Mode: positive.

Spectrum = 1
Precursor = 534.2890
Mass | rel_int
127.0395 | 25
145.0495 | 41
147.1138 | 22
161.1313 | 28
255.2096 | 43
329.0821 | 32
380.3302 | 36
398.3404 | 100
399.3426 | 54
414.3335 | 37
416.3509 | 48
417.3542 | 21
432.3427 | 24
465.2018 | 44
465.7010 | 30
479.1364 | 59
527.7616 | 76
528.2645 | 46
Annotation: No annotation. RT = 201 s

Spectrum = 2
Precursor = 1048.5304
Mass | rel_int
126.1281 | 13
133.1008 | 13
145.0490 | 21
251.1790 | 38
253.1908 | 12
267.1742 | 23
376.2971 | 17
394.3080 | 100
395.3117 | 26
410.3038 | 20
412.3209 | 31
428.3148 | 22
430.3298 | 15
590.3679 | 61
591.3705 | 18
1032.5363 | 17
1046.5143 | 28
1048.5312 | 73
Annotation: Ion C50H82NO22+, likely [M+H]+ of C50H81NO22; structure open. RT = 183 s.
Assigned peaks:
  1048.5312 precursor
  590.3679 C33H52NO8+
  430.3298 C27H44NO3+
  428.3148 C27H42NO3+
  412.3209 C27H42NO2+
  410.3038 C27H40NO2+
  394.3080 C27H40NO+
  267.1742 C19H23O+
  251.1790 C19H23+
  145.0490 C6H9O4+
  133.1008 C10H13+
  126.1281 C8H16N+

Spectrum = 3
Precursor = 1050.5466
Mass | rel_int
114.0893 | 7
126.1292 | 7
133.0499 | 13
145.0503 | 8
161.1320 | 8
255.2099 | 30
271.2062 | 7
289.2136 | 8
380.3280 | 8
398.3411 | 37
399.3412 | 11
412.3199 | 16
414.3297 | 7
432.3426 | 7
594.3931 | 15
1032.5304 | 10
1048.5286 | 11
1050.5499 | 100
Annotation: [M+H]+ of C50H83NO22; probably Lycoperoside H, CC1CNC2C(C)C3C(CC4C5CCC6CC(OC7OC(CO)C(OC8OC(CO)C(O)C(OC9OCC(O)C(O)C9O)C8OC8OC(CO)C(O)C(O)C8O)C(O)C7O)CCC6(C)C5CCC43C)OC2(O)C1 or a near isomer. Likely class: Steroids and steroid derivatives. This scan alone may not settle the call. RT = 200 s.
Assigned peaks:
  1050.5499 precursor
  1032.5304 C50H82NO21+ loss of H2O
  412.3199 C27H42NO2+
  398.3411 C27H44NO+
  289.2136 C19H29O2+
  271.2062 C19H27O+
  145.0503 C6H9O4+
  133.0499 C5H9O4+
Chance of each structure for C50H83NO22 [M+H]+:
  6% Lycoperoside H, CC1CNC2C(C)C3C(CC4C5CCC6CC(OC7OC(CO)C(OC8OC(CO)C(O)C(OC9OCC(O)C(O)C9O)C8OC8OC(CO)C(O)C(O)C8O)C(O)C7O)CCC6(C)C5CCC43C)OC2(O)C1
  3% CC1CCC2(CC3OC4C5CCC6CC(OC7OC(CO)C(OC8C(CO)OC(O)C(OOC9OC(CO)C(O)C(O)C9O)C8OC8CC(O)C(O)C(O)O8)C(O)C7O)CCC6(C)C5CCC4(C)C3C2C)NC1
  3% CC1CCC2(NC1)OC1CC3C4CCC5CC(OOC6OC(CO)C(OC7OC(CO)C(O)C(OC8OCC(O)C(O)C8O)C7OC7OC(CO)C(O)C(O)C7O)C(O)C6O)CCC5(C)C4CCC3(C)C1C2C (in silico)
  88% something else

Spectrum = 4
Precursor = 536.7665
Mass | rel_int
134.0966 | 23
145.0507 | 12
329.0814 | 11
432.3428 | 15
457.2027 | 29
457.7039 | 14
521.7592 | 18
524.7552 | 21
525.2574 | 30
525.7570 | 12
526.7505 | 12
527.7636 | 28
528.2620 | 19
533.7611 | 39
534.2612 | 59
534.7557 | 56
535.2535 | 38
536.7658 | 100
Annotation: Fragments with one fitting formula: 134.0966 C9H12N+. RT = 197 s

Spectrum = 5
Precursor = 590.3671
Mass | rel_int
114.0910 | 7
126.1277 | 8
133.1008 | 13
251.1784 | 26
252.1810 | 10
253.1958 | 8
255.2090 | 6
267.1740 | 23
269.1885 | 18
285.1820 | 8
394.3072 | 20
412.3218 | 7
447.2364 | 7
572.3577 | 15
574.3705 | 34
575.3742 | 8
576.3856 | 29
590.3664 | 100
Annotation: Neutral losses: H2O to 572.3577. Fragments with one fitting formula: 133.1008 C10H13+, 126.1277 C8H16N+. RT = 183 s

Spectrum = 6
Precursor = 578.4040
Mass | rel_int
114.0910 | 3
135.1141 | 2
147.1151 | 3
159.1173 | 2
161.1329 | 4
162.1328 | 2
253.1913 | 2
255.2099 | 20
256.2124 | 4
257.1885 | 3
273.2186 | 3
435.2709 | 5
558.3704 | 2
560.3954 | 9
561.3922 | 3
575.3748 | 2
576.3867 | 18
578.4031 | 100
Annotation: Tentatively CC1CCC2(NC1)OC1CC3C4CCC5CC(OC6OC(CO)C(O)C(O)C6O)CCC5(C)C4CCC3(C)C1C2C or a related isomer (C33H55NO7, [M+H]+). RT = 190 s.
Assigned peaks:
  578.4031 precursor
  560.3954 C33H54NO6+ loss of H2O
  435.2709 C25H39O6+
  257.1885 C18H25O+
  159.1173 C12H15+
  114.0910 C6H12NO+
Chance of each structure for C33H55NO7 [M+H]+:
  65% CC1CCC2(NC1)OC1CC3C4CCC5CC(OC6OC(CO)C(O)C(O)C6O)CCC5(C)C4CCC3(C)C1C2C
  35% something else

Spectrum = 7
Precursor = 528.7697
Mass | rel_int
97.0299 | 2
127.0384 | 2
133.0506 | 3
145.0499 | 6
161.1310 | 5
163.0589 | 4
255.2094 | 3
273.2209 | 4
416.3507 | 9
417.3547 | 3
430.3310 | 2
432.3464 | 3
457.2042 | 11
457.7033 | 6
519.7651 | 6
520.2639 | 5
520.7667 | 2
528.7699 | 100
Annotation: No confident match or formula. RT = 191 s

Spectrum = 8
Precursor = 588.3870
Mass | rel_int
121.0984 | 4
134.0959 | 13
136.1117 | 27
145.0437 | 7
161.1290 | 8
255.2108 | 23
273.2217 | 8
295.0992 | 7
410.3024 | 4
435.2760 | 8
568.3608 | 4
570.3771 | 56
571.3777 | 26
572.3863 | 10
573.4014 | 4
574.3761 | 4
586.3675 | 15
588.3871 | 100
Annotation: Neutral losses: H2O to 570.3771. Fragments with one fitting formula: 136.1117 C9H14N+, 134.0959 C9H12N+. RT = 196 s

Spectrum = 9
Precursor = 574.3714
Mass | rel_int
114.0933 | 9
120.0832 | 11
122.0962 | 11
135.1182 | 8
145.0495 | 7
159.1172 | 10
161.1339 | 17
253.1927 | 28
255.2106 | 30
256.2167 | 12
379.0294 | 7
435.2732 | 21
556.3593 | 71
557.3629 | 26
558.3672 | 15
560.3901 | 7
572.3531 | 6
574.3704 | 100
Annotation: Neutral losses: H2O to 556.3593. Fragments with one fitting formula: 159.1172 C12H15+, 122.0962 C8H12N+. RT = 189 s

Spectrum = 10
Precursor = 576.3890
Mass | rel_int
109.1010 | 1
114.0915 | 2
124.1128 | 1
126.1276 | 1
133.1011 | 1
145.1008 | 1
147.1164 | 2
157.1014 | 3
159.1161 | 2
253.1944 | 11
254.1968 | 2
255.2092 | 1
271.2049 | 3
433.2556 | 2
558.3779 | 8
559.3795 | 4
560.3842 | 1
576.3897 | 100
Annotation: Tentatively 3beta-{O-glucopyranosyloxy}-22alphaN-spirosol-5-ene, CC1CCC2(NC1)OC1CC3C4CC=C5CC(OC6OC(CO)C(O)C(O)C6O)CCC5(C)C4CCC3(C)C1C2C or a related isomer (C33H53NO7, [M+H]+). RT = 203 s.
Assigned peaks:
  576.3897 precursor
  558.3779 C33H52NO6+ loss of H2O
  433.2556 C25H37O6+
  271.2049 C19H27O+
  253.1944 C19H25+
  159.1161 C12H15+
  157.1014 C12H13+
  145.1008 C11H13+
  133.1011 C10H13+
  126.1276 C8H16N+
  124.1128 C8H14N+
  114.0915 C6H12NO+
  109.1010 C8H13+
Chance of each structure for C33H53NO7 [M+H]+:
  57% 3beta-{O-glucopyranosyloxy}-22alphaN-spirosol-5-ene, CC1CCC2(NC1)OC1CC3C4CC=C5CC(OC6OC(CO)C(O)C(O)C6O)CCC5(C)C4CCC3(C)C1C2C
  43% something else

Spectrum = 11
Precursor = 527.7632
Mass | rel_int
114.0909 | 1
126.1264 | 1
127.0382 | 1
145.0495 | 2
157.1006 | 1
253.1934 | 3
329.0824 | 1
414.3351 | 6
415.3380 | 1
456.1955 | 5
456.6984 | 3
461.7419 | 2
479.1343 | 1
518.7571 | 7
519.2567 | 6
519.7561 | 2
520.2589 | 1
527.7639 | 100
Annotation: Fragments with one fitting formula: 157.1006 C12H13+, 126.1264 C8H16N+. RT = 203 s

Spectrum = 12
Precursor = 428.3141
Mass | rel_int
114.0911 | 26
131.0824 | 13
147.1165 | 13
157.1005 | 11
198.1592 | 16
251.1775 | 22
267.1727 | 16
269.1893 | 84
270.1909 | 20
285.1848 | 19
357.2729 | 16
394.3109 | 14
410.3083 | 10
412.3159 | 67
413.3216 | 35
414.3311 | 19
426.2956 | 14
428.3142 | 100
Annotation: Ion formula probably C27H42NO3+. RT = 190 s

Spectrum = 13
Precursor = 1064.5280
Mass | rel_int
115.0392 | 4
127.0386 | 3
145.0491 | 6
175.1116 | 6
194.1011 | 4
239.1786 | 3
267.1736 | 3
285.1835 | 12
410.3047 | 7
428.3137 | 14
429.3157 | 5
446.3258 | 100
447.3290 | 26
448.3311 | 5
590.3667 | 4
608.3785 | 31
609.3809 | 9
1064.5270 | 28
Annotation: Ion C50H82NO23+, likely [M+H]+ of C50H81NO23; structure open. RT = 186 s.
Assigned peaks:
  1064.5270 precursor
  608.3785 C33H54NO9+
  446.3258 C27H44NO4+
  428.3137 C27H42NO3+
  410.3047 C27H40NO2+
  285.1835 C19H25O2+
  194.1011 C7H16NO5+
  175.1116 C12H15O+
  145.0491 C6H9O4+

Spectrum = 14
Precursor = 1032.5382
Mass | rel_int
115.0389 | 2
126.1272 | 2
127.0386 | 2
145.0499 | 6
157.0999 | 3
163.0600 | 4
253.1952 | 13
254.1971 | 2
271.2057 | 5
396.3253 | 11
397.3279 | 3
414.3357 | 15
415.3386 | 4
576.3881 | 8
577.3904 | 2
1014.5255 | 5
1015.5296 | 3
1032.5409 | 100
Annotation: [M+H]+ of C50H81NO21; probably Dehydrotomatine, CC1CCC2(NC1)OC1CC3C4CC=C5CC(OC6OC(CO)C(OC7OC(CO)C(O)C(OC8OCC(O)C(O)C8O)C7OC7OC(CO)C(O)C(O)C7O)C(O)C6O)CCC5(C)C4CCC3(C)C1C2C or a near isomer. Likely class: Steroids and steroid derivatives. RT = 203 s.
Assigned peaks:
  1032.5409 precursor
  1014.5255 C50H80NO20+ loss of H2O
  576.3881 C33H54NO7+
  414.3357 C27H44NO2+
  396.3253 C27H42NO+
  271.2057 C19H27O+
  253.1952 C19H25+
  163.0600 C6H11O5+
  157.0999 C12H13+
  145.0499 C6H9O4+
  127.0386 C6H7O3+
  126.1272 C8H16N+
  115.0389 C5H7O3+
Chance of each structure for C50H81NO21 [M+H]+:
  44% Dehydrotomatine, CC1CCC2(NC1)OC1CC3C4CC=C5CC(OC6OC(CO)C(OC7OC(CO)C(O)C(OC8OCC(O)C(O)C8O)C7OC7OC(CO)C(O)C(O)C7O)C(O)C6O)CCC5(C)C4CCC3(C)C1C2C
  56% something else

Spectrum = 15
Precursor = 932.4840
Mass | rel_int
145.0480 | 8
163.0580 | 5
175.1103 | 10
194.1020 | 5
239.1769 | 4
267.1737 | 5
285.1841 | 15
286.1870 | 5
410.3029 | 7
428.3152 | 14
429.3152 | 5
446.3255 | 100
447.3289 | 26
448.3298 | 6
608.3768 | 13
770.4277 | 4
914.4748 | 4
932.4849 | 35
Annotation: Ion C45H74NO19+, likely [M+H]+ of C45H73NO19; structure open. Likely class: Steroids and steroid derivatives. RT = 183 s.
Assigned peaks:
  932.4849 precursor
  914.4748 C45H72NO18+ loss of H2O
  770.4277 C39H64NO14+
  608.3768 C33H54NO9+
  446.3255 C27H44NO4+
  429.3152 C31H41O+
  428.3152 C27H42NO3+
  410.3029 C27H40NO2+
  285.1841 C19H25O2+
  267.1737 C19H23O+
  194.1020 C7H16NO5+
  175.1103 C12H15O+
  145.0480 C6H9O4+

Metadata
Organism: Solanum lycopersicum
Acquired on: maXis
Sample: method: maXis QTOF, C18, positive mode; material: dead petiole
Project: 3D Nightshade MaXis
